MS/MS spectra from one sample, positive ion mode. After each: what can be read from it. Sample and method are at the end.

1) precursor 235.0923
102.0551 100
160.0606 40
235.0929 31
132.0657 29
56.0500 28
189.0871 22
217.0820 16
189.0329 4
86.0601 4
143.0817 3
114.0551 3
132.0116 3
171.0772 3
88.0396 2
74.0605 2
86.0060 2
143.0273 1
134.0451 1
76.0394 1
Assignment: [M+H]+ of C8H14N2O6, probably Ethylenediaminetriacetic acid, O=C(O)CNCCN(CC(=O)O)CC(=O)O. Class: Carboxylic acids and derivatives. tR 22 s.
Peaks: 56.0500 C3H6N+; 102.0551 C4H8NO2+ from *CCNCC(=O)O; 132.0657 C5H10NO3+; 160.0606 C6H10NO4+ from *CCN(CC(=O)O)CC(=O)O; 189.0871 C7H13N2O4+ loss of CH2O2; 217.0820 C8H13N2O5+ loss of H2O; 235.0929 precursor
Structure candidates for C8H14N2O6 [M+H]+, most likely first: Ethylenediaminetriacetic acid, O=C(O)CNCCN(CC(=O)O)CC(=O)O: 0.71; none of these: 0.29

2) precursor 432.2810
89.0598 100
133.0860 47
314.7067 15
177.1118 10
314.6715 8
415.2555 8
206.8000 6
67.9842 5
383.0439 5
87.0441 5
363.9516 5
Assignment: [M+NH4]+ of C18H38O10, probably Nonaethylene glycol, OCCOCCOCCOCCOCCOCCOCCOCCOCCO. Class: Organooxygen compounds. tR 139 s.
Peaks: 87.0441 C4H7O2+; 89.0598 C4H9O2+ from *CCOCCO; 133.0860 C6H13O3+ from *CCOCCOCCO; 177.1118 C8H17O4+ from *CCOCCOCCOCCO; 415.2555 C18H39O10+ loss of NH3
Structure candidates for C18H38O10 [M+NH4]+, most likely first: Nonaethylene glycol, OCCOCCOCCOCCOCCOCCOCCOCCOCCO: 0.85; none of these: 0.15

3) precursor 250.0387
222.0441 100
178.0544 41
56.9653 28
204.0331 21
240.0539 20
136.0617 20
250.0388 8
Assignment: Likely calcium adduct ion: CaC10H12NO4+. tR 29 s.

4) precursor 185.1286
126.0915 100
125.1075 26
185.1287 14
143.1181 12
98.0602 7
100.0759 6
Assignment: [M+H]+ of C9H16N2O2, probably N-[3-(2-oxopyrrolidin-1-yl)propyl]acetamide, CC(=O)NCCCN1CCCC1=O. tR 39 s.
Peaks: 98.0602 C5H8NO+ loss of C4H9NO; 100.0759 C5H10NO+ loss of C4H7NO; 125.1075 C7H13N2+ loss of C2H4O2; 126.0915 C7H12NO+ from *CCCN1CCCC1=O; 143.1181 C7H15N2O+ loss of C2H2O; 185.1287 precursor
Structure candidates for C9H16N2O2 [M+H]+, most likely first: N-[3-(2-oxopyrrolidin-1-yl)propyl]acetamide, CC(=O)NCCCN1CCCC1=O: 0.76; none of these: 0.24

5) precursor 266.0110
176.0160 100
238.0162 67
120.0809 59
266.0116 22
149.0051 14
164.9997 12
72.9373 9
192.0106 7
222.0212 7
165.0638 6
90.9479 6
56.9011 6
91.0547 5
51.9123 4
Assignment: Likely iron adduct ion: FeC10H12NO4+. tR 29 s.

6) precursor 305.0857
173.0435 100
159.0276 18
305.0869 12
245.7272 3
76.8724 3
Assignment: Best ion formula, uncertain: C11H14N4NaO5+. tR 27 s.
Peaks: 159.0276 C5H4N4NaO+; 173.0435 C6H6N4NaO+; 305.0869 precursor
Structure candidates for C11H14N4O5 [M+Na]+, most likely first: Nc1nc2c(ccn2C2OC(CO)C(O)C2O)c(=O)[nH]1: 0.30; Nc1cc2c(ncn2C2OC(CO)C(O)C2O)c(=O)[nH]1: 0.05; Nc1cc2ncn(C3OC(CO)C(O)C3O)c2c(=O)[nH]1: 0.04; none of these: 0.61

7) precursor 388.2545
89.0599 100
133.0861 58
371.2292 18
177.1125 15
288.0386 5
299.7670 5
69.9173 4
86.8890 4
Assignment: [M+NH4]+ of C16H34O9, probably Octaethylene glycol, OCCOCCOCCOCCOCCOCCOCCOCCO. Class: Organooxygen compounds. tR 131 s.
Peaks: 89.0599 C4H9O2+ from *CCOCCO; 133.0861 C6H13O3+ from *CCOCCOCCO; 177.1125 C8H17O4+ from *CCOCCOCCOCCO; 371.2292 C16H35O9+ loss of NH3
Structure candidates for C16H34O9 [M+NH4]+, most likely first: Octaethylene glycol, OCCOCCOCCOCCOCCOCCOCCOCCO: 0.89; none of these: 0.11

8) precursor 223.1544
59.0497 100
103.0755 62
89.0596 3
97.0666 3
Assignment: [M+H]+ of C10H22O5, probably Tetraglyme, COCCOCCOCCOCCOC. Class: Organooxygen compounds. tR 131 s.
Peaks: 59.0497 C3H7O+; 103.0755 C5H11O2+ from *CCOCCOC
Structure candidates for C10H22O5 [M+H]+, most likely first: Tetraglyme, COCCOCCOCCOCCOC: 0.78; none of these: 0.22

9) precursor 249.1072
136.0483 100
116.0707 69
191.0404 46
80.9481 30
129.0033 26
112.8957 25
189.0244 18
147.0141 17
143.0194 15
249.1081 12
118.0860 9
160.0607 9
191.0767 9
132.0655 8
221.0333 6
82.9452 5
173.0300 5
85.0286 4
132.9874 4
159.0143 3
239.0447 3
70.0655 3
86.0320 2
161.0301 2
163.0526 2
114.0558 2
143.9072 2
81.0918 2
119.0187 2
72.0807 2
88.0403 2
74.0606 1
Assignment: Low-mass fragments fit 160.0607 C6H10NO4+, 132.0655 C5H10NO3+, 118.0860 C5H12NO2+, 116.0707 C5H10NO2+. tR 18 s.

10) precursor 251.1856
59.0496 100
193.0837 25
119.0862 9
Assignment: Ion C12H27O5+, likely [M+H]+ of C12H26O5; structure open. tR 157 s.
Peaks: 59.0496 C3H7O+; 119.0862 C9H11+
Structure candidates for C12H26O5 [M+H]+, most likely first: Tetrapropylene glycol, CC(O)COC(C)COC(C)COC(C)CO: 0.36; CC(O)COC(C)COCC(C)OCC(C)O: 0.06; none of these: 0.58

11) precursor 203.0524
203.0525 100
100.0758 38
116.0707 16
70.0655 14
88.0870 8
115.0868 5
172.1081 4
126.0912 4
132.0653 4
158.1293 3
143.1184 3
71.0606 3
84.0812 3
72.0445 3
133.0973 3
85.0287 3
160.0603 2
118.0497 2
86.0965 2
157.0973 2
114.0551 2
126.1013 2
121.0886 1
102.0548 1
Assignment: Low-mass fragments fit 72.0445 C3H6NO+, 71.0606 C3H7N2+. tR 20 s.

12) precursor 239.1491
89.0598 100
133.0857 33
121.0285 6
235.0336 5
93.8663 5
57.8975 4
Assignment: [M+H]+ of C10H22O6, probably pentaethylene glycol, OCCOCCOCCOCCOCCO. tR 36 s.
Peaks: 89.0598 C4H9O2+ from *CCOCCO; 133.0857 C6H13O3+ from *CCOCCOCCO
Structure candidates for C10H22O6 [M+H]+, most likely first: pentaethylene glycol, OCCOCCOCCOCCOCCO: 0.71; none of these: 0.29

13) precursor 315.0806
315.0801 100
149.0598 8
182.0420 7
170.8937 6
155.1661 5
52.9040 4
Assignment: [M+Na]+ of C10H16N2O8, probably EDTA, O=C(O)CN(CCN(CC(=O)O)CC(=O)O)CC(=O)O. Class: Carboxylic acids and derivatives. A better scan would help confirm this. tR 64 s.
Peaks: 149.0598 C9H9O2+; 182.0420 C6H9NNaO4+; 315.0801 precursor
Structure candidates for C10H16N2O8 [M+Na]+, most likely first: EDTA, O=C(O)CN(CCN(CC(=O)O)CC(=O)O)CC(=O)O: 0.87; none of these: 0.13

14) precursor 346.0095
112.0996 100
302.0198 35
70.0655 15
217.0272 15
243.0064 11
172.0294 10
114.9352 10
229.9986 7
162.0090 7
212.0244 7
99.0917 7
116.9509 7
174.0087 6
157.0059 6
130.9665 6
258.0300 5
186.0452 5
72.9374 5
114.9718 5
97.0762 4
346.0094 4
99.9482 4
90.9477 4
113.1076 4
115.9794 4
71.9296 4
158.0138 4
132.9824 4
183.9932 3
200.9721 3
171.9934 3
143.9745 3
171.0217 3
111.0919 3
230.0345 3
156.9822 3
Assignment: Losses from the precursor: CO2 to 302.0198. Low-mass fragments fit 99.0917 C5H11N2+, 70.0655 C4H8N+. tR 22 s.

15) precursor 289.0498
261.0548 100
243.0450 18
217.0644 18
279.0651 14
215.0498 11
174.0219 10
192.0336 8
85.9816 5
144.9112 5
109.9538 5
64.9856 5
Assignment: Losses from the precursor: CO to 261.0548, CH2O2 to 243.0450, C2H2O3 to 215.0498. tR 50 s.

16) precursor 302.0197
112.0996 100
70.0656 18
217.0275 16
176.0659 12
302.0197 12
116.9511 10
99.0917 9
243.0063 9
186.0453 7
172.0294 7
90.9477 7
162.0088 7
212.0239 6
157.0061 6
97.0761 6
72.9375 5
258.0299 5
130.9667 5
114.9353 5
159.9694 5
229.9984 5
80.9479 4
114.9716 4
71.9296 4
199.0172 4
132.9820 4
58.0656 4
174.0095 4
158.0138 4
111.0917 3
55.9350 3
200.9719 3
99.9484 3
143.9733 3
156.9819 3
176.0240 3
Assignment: Low-mass fragments fit 99.0917 C5H11N2+, 97.0761 C5H9N2+, 70.0656 C4H8N+. Possible markers: 70.0656 (proline immonium). tR 23 s.

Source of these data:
Organism: Homo sapiens
Mass spectrometer: Q Exactive
Sample metadata: clinical group: osteoarthritis; material: plasma
Data set: 05122022 Osteoarthritis plasma
